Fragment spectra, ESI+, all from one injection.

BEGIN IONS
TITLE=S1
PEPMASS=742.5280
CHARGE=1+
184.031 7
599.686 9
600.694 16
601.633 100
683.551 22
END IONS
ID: The ion is C41H75NO8P+. The selected precursor is its M+2 isotope peak. Retention time: 53.7 min.

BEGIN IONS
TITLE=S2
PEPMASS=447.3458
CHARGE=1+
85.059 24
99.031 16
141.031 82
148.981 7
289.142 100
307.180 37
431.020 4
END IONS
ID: Ion formula probably C28H47O4+. A better scan would help confirm this. Some main peaks are unassigned, so the spectrum may be mixed. Retention time: 53.8 min.

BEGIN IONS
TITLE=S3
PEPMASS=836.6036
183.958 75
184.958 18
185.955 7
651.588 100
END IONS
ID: Tentatively the lipid PC 40:6 (C48H84NO8P, [M+H]+). The selected precursor is its M+2 isotope peak. Confidence 0.61. Retention time: 54.0 min.

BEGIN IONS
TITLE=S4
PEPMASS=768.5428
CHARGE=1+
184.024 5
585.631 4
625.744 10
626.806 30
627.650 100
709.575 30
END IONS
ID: The ion is C43H77NO8P+. The selected precursor is its M+2 isotope peak. Retention time: 54.1 min.

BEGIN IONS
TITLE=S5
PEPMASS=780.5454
146.982 38 C2H5NaO4P+
184.073 100
575.503 18 C37H67O4+
597.485 27
721.478 4 C39H71NaO8P+
END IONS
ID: Ion formula probably C42H80NNaO8P+. Likely class: Glycerophospholipids. Confidence 0.62. Retention time: 54.1 min.

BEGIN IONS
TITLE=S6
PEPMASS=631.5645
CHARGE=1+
93.070 7 C7H9+
95.085 54 C7H11+
97.065 8 C6H9O+
97.101 17 C7H13+
107.085 8 C8H11+
109.101 38 C8H13+
111.117 10 C8H15+
119.085 6 C9H11+
121.101 16 C9H13+
123.117 20 C9H15+
133.101 9 C10H13+
135.117 10 C10H15+
137.132 10 C10H17+
147.117 6 C11H15+
149.132 4 C11H17+
151.148 5 C11H19+
161.132 13 C12H17+
175.148 7 C13H19+
191.179 5 C14H23+
267.268 10 C18H35O+
273.257 12 C20H33+
341.305 100 C21H41O3+
395.315 12 C24H43O4+
631.565 94 precursor
END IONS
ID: C41H75O4+; most likely C41H76O5 as [M+H-H2O]+. No structure assigned. Likely class: Glycerolipids. Confidence 0.91. Retention time: 54.2 min.

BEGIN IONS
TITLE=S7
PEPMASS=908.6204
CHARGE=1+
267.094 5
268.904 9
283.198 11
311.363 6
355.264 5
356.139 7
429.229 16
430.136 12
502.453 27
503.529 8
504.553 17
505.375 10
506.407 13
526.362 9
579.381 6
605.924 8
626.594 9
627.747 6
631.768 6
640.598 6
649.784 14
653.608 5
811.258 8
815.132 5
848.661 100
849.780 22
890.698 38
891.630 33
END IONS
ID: Ion formula probably C47H91NO13P+. Another ion of the same compound would help confirm this. Some main peaks are unassigned, so the spectrum may be mixed. Retention time: 54.2 min.

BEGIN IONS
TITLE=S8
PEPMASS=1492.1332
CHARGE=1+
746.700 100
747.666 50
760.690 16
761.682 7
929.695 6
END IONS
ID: Ion formula probably C82H161N2O16P2+. Another ion of the same compound would help confirm this. Some main peaks are unassigned, so the spectrum may be mixed. Retention time: 54.3 min.

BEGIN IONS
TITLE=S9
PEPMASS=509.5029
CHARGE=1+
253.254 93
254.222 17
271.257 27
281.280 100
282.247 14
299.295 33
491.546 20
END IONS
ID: The ion is C32H65N2O2+. A better scan would help confirm this. Some main peaks are unassigned, so the spectrum may be mixed. Retention time: 54.4 min.

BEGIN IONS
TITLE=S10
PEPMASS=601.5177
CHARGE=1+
91.054 6 C7H7+
93.069 18 C7H9+
95.085 65 C7H11+
97.101 21 C7H13+
105.070 5 C8H9+
107.085 16 C8H11+
109.101 46 C8H13+
111.117 11 C8H15+
119.085 7 C9H11+
121.101 39 C9H13+
123.117 25 C9H15+
133.101 11 C10H13+
135.117 33 C10H15+
137.132 11 C10H17+
147.117 8 C11H15+
149.132 17 C11H17+
151.148 9 C11H19+
153.127 7 C10H17O+
161.132 9 C12H17+
163.148 11 C12H19+
165.163 4 C12H21+
175.148 8 C13H19+
177.164 4 C13H21+
245.226 5 C18H29+
247.242 10 C18H31+
263.237 18 C18H31O+
265.252 24 C18H33O+
601.518 100 precursor
END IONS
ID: C39H69O4+; most likely C39H70O5 as [M+H-H2O]+. No structure assigned. Confidence 0.84. Retention time: 54.5 min.

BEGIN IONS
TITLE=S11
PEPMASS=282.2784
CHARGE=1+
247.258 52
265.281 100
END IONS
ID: Ion formula probably C18H36NO+. Some main peaks are unassigned, so the spectrum may be mixed. Retention time: 54.6 min.

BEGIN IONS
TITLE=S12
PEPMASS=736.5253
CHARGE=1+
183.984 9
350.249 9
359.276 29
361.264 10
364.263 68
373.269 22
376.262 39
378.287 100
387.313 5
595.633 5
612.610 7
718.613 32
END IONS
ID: Ion formula probably C42H75NO7P+. A better scan would help confirm this. Retention time: 54.7 min.

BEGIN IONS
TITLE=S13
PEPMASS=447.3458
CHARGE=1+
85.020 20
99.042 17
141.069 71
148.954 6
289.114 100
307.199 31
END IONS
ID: Ion formula probably C28H47O4+. A better scan would help confirm this. Some main peaks are unassigned, so the spectrum may be mixed. Retention time: 54.9 min.

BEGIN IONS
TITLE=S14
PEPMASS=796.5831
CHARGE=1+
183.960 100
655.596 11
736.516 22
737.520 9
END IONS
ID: Ion formula probably C45H83NO8P+. Some main peaks are unassigned, so the spectrum may be mixed. Retention time: 54.9 min.

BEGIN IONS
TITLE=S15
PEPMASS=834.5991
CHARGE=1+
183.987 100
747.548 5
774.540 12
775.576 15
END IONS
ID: Ion formula probably C48H85NO8P+. A better scan would help confirm this. Retention time: 54.9 min.

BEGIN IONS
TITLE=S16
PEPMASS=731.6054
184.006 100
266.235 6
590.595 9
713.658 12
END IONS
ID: Ion formula probably C41H84N2O6P+. A better scan would help confirm this. Retention time: 55.0 min.

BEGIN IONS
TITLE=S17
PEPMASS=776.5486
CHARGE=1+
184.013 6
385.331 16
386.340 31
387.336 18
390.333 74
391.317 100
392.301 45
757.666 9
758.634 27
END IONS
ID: Ion formula probably C45H77NO7P+. The selected precursor is its M+2 isotope peak. Retention time: 55.1 min.

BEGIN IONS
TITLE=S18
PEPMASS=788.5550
120.966 4
146.982 38 C2H5NaO4P+
164.008 11 C2H8NNaO4P+
184.073 71
185.077 9
186.078 7
279.268 9 C19H35O+
583.508 8 C39H67O3+
603.534 10 C39H71O4+
605.490 43
625.518 6
647.500 30
729.482 100 C41H71NaO7P+
745.479 7
788.554 14 precursor
END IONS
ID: Probably PC O-36:5, C44H80NO7P, as [M+Na]+. Confidence 0.89. Retention time: 55.1 min.

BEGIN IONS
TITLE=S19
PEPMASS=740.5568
146.982 18 C2H5NaO4P+
535.508 29 C35H67O3+
557.490 14
681.482 100 C37H71NaO7P+
740.556 27 precursor
END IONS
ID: Tentatively the lipid PC O-32:1 (C40H80NO7P, [M+Na]+). Confidence 0.55. Retention time: 55.2 min.

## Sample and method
Organism: Homo sapiens
Mass spectrometer: LTQ Orbitrap Velos
Treatment: MERS-CoV delta16 mutant infection
Material: Calu-3 2B4 cells
Method: lipidomics, positive mode
Time: 3 hours
Dataset: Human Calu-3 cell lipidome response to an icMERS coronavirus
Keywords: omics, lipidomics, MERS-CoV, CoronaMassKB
